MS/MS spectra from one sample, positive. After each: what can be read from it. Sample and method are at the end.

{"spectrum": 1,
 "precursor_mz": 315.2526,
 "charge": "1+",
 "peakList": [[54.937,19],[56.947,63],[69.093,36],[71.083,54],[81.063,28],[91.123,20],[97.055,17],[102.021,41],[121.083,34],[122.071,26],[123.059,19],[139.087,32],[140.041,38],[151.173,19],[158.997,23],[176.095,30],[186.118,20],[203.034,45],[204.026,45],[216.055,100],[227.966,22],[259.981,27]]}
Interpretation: Composition C18H35O4+; not identified further. A better scan would help confirm this. Some main peaks are unassigned, so the spectrum may be mixed. tR 34.5 min.

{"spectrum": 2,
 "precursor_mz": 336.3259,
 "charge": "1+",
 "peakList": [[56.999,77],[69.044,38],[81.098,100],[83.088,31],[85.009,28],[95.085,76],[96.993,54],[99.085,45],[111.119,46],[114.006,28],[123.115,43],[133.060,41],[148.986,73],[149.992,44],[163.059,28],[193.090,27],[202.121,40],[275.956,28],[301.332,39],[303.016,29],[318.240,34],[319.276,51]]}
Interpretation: No annotation. tR 34.5 min.

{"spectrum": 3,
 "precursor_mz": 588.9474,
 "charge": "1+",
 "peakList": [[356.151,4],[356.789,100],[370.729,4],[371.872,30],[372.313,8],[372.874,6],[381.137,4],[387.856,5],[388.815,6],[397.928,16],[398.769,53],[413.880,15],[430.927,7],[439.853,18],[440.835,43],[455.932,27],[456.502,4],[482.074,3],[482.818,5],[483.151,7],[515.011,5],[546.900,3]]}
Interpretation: Reads as inorganic or metal-containing ion. (p = 0.65). tR 34.5 min.

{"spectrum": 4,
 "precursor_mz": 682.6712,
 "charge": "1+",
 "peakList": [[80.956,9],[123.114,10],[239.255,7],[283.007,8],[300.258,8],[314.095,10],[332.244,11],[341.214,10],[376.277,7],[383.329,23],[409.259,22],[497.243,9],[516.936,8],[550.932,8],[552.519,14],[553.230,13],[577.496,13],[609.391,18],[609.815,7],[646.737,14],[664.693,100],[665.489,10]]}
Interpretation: Tentative composition C43H88NO4+. Some main peaks are unassigned, so the spectrum may be mixed. tR 34.6 min.

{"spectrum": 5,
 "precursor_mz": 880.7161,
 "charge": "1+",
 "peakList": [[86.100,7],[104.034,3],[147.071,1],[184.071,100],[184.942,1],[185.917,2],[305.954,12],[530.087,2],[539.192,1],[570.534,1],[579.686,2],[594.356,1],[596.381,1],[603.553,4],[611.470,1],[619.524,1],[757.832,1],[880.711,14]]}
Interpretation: Composition C52H99NO7P+; not identified further. tR 34.5 min.

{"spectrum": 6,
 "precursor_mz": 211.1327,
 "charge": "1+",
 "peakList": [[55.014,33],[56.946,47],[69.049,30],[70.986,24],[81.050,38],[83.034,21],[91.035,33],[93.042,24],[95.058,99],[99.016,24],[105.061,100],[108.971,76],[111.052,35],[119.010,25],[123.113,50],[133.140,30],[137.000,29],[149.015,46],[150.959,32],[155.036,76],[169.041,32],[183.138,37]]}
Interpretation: Precursor loses CO to 183.138. tR 34.5 min.

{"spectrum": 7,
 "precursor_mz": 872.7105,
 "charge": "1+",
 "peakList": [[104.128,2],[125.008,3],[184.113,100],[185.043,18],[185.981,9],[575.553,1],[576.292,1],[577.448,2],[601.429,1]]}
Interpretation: Tentative composition C50H99NO8P+. tR 34.5 min.

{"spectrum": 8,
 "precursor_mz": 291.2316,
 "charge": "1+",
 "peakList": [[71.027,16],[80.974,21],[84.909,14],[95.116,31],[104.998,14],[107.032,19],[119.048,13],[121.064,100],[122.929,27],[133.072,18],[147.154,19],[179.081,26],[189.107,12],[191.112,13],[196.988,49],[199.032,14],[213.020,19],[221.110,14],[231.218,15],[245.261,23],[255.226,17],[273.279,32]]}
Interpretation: Tentative composition C19H31O2+. Some main peaks are unassigned, so the spectrum may be mixed. tR 34.6 min.

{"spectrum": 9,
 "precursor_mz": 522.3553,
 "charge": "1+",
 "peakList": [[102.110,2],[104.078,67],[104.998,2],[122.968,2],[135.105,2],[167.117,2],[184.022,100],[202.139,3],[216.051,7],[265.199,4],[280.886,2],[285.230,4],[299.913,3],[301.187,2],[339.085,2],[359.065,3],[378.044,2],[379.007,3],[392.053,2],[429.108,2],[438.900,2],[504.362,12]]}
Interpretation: Composition C26H53NO7P+; not identified further. A better scan would help confirm this. Some main peaks are unassigned, so the spectrum may be mixed. tR 34.6 min.

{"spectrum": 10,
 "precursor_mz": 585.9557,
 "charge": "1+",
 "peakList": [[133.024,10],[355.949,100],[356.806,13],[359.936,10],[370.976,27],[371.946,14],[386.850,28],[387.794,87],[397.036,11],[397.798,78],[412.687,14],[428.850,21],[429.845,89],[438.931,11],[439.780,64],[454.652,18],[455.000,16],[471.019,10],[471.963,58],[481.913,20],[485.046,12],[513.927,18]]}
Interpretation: Reads as inorganic or metal-containing ion. (p = 0.65). tR 34.5 min.

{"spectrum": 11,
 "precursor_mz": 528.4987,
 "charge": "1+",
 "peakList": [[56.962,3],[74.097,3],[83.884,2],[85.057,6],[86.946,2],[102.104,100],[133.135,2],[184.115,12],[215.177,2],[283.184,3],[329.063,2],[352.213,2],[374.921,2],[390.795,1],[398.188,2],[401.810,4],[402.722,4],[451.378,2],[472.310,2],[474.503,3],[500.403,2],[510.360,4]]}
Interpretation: Tentative composition C32H66NO4+. (p = 0.57). tR 34.5 min.

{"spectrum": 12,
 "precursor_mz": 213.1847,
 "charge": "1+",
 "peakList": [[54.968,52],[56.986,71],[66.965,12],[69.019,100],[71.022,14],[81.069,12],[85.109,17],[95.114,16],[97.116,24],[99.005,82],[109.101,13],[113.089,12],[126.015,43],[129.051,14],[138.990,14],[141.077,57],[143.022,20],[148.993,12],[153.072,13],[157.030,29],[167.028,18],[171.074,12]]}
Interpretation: Tentative composition C13H25O2+. Some main peaks are unassigned, so the spectrum may be mixed. tR 34.5 min.

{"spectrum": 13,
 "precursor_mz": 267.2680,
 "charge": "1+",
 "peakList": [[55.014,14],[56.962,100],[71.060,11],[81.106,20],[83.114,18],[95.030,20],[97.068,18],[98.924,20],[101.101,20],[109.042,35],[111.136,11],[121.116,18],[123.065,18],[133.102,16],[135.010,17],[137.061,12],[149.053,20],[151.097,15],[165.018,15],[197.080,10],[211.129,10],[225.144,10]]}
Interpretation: Unassigned. tR 34.6 min.

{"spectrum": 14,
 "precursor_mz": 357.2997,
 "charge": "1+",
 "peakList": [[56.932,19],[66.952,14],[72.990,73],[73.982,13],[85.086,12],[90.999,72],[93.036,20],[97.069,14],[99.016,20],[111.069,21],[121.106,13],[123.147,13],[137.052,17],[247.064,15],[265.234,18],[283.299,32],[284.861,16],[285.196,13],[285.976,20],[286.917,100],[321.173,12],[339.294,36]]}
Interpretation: Precursor loses C2H2O3 to 283.299. tR 34.6 min.

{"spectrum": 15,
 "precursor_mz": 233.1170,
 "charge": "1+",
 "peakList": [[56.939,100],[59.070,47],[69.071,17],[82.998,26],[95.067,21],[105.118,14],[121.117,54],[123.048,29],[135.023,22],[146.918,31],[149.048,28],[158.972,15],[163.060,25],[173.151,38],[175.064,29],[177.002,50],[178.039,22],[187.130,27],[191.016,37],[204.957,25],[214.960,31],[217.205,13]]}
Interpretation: Not annotated. tR 34.5 min.

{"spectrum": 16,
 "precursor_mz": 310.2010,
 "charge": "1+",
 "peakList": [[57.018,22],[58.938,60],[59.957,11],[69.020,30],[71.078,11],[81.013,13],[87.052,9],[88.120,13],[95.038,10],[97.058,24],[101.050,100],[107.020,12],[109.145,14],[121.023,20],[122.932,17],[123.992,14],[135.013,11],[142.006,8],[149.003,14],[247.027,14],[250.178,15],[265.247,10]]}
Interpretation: Tentative composition C17H28NO4+. A better scan would help confirm this. Some main peaks are unassigned, so the spectrum may be mixed. tR 34.6 min.

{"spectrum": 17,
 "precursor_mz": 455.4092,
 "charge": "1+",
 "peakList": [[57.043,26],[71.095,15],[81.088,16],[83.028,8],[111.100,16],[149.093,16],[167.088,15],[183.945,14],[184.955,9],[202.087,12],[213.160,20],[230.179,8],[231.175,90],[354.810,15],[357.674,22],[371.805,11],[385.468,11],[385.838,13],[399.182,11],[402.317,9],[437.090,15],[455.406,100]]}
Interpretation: Tentative composition C28H55O4+. A better scan would help confirm this. Some main peaks are unassigned, so the spectrum may be mixed. tR 34.6 min.

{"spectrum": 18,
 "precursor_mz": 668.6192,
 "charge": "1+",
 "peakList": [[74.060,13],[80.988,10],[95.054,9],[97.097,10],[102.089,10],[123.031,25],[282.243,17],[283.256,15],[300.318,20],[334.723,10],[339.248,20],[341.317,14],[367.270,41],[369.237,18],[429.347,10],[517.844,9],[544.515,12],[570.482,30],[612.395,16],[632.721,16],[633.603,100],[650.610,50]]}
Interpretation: Probably Cer 41:1;O4, C41H81NO5, as [M+H]+. tR 34.5 min.

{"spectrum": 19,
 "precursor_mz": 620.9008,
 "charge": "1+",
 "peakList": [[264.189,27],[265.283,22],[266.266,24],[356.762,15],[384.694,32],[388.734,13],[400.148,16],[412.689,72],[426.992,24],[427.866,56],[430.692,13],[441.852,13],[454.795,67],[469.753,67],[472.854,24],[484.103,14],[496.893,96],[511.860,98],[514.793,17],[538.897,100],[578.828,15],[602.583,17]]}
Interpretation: Reads as inorganic or metal-containing ion. (p = 0.65). tR 34.5 min.

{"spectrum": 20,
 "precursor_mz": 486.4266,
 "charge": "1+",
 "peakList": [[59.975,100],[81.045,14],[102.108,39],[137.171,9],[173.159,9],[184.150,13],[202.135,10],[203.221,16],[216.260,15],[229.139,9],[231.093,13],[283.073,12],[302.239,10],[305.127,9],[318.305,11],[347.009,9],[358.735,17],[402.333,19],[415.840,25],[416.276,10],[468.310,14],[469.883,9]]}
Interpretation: Unassigned. tR 34.5 min.

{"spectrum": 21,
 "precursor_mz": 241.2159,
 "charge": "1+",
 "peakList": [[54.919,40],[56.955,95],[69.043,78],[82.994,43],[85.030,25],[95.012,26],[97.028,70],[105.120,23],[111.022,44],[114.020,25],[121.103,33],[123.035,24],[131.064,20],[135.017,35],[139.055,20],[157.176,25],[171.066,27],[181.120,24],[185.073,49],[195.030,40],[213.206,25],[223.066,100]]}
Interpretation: Unassigned. tR 34.6 min.

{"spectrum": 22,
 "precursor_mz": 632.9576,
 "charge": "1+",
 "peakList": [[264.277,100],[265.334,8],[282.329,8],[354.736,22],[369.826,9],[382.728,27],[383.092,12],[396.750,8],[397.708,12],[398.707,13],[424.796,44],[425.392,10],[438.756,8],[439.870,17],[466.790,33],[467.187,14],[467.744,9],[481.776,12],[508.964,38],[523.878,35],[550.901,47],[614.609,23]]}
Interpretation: Reads as inorganic or metal-containing ion. (p = 0.65). tR 34.6 min.

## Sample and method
Species: Homo sapiens
Mass spectrometer: Orbitrap Eclipse
Method: MS/MS in quadrupole linear ion trap
Material: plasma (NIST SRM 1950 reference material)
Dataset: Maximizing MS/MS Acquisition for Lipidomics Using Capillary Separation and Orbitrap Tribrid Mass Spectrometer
